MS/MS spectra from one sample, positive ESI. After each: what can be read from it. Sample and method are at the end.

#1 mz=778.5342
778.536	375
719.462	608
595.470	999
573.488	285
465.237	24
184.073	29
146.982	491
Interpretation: Ion formula probably C42H78NNaO8P+. Class: Glycerophospholipids. Elutes at 17.4 min.
Assigned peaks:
- 146.982: C2H5NaO4P+
- 573.488: C37H65O4+
- 719.462: C39H69NaO8P+ loss of C3H9N
- 778.536: precursor

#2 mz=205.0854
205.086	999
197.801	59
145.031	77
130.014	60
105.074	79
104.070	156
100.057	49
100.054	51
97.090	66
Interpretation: Ion formula probably C12H13O3+. A better scan would help confirm this. Elutes at 17.7 min.

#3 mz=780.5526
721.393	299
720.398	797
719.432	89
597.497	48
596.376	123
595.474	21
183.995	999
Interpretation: Probably PC 36:5, C44H78NO8P, as [M+H]+. Elutes at 17.5 min.

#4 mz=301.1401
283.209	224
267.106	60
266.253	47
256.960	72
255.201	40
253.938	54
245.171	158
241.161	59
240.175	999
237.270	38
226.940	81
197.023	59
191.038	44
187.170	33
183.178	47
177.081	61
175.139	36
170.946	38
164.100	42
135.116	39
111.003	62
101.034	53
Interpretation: Ion formula C16H22NaO4+; adduct and structure open. This ion alone may not settle the call. Elutes at 17.4 min.

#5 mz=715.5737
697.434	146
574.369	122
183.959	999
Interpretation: Ion formula probably C40H80N2O6P+. A better scan would help confirm this. Much of the strong signal is not assigned to this ion. Elutes at 17.5 min.

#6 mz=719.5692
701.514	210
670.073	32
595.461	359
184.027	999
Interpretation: Ion formula probably C39H80N2O7P+. A better scan would help confirm this. Elutes at 17.5 min.

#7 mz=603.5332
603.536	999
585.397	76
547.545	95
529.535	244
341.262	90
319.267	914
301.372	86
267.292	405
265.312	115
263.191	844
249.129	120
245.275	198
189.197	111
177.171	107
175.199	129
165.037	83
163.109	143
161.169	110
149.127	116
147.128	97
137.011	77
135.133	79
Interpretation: Ion formula probably C39H71O4+. Much of the strong signal is not assigned to this ion. Elutes at 17.3 min.

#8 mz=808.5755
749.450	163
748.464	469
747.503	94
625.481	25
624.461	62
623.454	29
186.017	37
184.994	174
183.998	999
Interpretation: Ion formula probably C46H81NO8P+. What was isolated is the M+2 isotope of that ion. Elutes at 17.7 min.

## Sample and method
MS platform: LTQ Velos ETD
Run type: pooled QC
Method: LC-MS/MS lipidomics positive mode
Data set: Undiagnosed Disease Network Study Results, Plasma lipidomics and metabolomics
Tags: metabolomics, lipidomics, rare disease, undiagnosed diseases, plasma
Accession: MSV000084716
